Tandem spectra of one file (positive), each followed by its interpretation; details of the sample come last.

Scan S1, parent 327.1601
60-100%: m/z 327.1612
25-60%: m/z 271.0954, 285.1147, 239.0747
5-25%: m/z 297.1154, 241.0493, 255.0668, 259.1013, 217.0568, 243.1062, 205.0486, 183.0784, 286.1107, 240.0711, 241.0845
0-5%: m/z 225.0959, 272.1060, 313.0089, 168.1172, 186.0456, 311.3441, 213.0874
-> Best ion formula, uncertain: C20H23O4+. tR 581 s.

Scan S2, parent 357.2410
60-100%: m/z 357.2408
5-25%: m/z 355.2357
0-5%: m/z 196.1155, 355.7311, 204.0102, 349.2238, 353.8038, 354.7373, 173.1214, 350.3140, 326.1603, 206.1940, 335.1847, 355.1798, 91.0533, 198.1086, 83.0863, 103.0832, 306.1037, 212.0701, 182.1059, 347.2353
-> The ion is C21H34NaO3+. This ion alone may not settle the call. tR 582 s.

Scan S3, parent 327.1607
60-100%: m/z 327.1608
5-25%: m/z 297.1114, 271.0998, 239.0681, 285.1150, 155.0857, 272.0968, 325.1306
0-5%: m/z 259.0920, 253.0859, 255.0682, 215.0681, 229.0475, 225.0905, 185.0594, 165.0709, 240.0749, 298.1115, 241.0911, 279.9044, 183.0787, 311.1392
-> The ion is C20H23O4+. This scan alone may not settle the call. tR 582 s.

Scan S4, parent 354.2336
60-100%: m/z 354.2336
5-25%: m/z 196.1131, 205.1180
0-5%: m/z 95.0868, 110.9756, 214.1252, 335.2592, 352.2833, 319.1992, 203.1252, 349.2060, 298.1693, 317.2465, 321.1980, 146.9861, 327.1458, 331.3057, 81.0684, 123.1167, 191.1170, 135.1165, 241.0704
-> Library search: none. No confident formula. Precursor loses H2O + NH3 to 319.1992, C4H8 to 298.1693. By mass alone: 95.0868 C7H11+. tR 582 s.

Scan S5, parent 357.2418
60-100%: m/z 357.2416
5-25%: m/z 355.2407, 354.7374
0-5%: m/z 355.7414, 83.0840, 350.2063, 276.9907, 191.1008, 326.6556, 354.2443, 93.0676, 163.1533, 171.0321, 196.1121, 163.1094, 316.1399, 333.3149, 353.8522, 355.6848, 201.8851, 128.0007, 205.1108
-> The ion is C21H34NaO3+. This ion alone may not settle the call. tR 583 s.

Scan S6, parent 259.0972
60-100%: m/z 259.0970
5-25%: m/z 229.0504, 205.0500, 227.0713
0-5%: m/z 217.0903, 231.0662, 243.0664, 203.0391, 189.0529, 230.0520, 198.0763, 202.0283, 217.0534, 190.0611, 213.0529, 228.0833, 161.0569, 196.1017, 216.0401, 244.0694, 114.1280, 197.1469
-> The ion is C15H15O4+. This scan alone may not settle the call. Estimated probability 0.96. tR 583 s.
Candidates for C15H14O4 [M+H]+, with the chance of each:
- 14% 5-Methoxyseselin, COc1cc2c(c3oc(=O)ccc13)C=CC(C)(C)O2
- 7% 3-methoxy-8,8-dimethylpyrano[2,3-f]chromen-2-one, COc1cc2ccc3c(c2oc1=O)C=CC(C)(C)O3
- 6% Alloxanthoxyletin, COc1cc2oc(=O)ccc2c2c1C=CC(C)(C)O2
- 5% Xanthoxyletin, COc1c2c(cc3oc(=O)ccc13)OC(C)(C)C=C2
- 4% 5-methoxy-2,2-dimethylpyrano[3,2-h]chromen-9-one, COc1cc2ccc(=O)oc2c2c1C=CC(C)(C)O2
- 64% other

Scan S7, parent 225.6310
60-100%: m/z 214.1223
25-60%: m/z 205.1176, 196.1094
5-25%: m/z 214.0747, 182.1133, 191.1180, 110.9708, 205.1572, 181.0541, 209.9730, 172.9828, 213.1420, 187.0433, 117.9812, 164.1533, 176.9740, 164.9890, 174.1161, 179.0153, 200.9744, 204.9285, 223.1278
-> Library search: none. No confident formula. tR 585 s.

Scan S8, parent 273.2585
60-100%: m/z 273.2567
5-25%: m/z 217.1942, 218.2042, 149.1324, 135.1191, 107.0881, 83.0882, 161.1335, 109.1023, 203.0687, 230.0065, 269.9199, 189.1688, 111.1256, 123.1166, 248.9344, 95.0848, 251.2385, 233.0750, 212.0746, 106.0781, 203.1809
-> The ion is C20H33+. tR 587 s.

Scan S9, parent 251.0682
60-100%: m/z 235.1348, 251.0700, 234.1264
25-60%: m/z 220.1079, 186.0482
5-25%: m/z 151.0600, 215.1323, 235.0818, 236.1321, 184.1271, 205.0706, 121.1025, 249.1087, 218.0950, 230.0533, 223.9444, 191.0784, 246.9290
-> Best ion formula, uncertain: C14H12NaO3+. This ion alone may not settle the call. tR 588 s.

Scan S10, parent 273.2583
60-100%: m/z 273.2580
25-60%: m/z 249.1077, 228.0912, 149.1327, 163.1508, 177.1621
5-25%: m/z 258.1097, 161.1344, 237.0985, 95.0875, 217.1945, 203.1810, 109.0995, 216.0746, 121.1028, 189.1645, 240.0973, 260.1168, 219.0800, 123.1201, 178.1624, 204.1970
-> Fragment formulas: 217.1945 C16H25+, 149.1327 C11H17+. Best ion formula, uncertain: C20H33+. Much of the strong signal is not assigned to this ion. tR 589 s.

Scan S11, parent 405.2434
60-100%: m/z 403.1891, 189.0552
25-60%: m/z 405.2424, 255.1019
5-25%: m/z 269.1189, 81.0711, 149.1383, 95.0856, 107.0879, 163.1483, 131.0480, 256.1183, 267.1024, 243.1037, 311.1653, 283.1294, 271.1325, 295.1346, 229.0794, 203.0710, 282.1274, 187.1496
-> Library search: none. No confident formula. By mass alone: 163.1483 C12H19+, 149.1383 C5H17N4O+, 95.0856 C7H11+, 81.0711 C6H9+. tR 589 s.

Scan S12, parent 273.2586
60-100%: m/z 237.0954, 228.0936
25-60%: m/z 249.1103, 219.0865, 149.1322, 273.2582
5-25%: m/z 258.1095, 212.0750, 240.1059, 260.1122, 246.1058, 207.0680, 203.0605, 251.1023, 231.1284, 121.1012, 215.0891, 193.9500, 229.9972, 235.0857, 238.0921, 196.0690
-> The ion is C20H33+. This scan alone may not settle the call. Much of the strong signal is not assigned to this ion. tR 591 s.

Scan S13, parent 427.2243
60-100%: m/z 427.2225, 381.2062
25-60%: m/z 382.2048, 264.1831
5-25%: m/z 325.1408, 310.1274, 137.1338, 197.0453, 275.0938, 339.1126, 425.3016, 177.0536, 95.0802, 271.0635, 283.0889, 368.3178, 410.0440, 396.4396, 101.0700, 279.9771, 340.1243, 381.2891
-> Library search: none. No confident formula. Precursor loses CH3NO to 382.2048. By mass alone: 137.1338 C10H17+, 101.0700 C4H9N2O+. tR 592 s.

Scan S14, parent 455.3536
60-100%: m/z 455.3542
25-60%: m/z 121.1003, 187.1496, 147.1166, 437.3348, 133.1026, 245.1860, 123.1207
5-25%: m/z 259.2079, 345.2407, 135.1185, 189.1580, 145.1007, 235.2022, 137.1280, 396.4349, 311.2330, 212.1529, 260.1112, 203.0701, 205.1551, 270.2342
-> Best ion formula, uncertain: C30H47O3+. Much of the strong signal is not assigned to this ion. tR 594 s.

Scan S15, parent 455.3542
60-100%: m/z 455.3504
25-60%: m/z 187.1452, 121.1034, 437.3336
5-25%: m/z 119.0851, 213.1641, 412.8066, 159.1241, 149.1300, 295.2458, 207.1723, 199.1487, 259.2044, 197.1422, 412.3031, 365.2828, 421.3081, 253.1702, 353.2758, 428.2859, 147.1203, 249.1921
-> Best ion formula, uncertain: C30H47O3+. This scan alone may not settle the call. Much of the strong signal is not assigned to this ion. tR 595 s.

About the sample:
Sample origin: Citrus sinensis
Acquired on: maXis 4G
Preparation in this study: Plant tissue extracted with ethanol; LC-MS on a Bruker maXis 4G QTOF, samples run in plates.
Sample metadata: hlb disease rating: 1; genotype: rootstock: Swingle; strain: Hamlin; material: Roots
Dataset: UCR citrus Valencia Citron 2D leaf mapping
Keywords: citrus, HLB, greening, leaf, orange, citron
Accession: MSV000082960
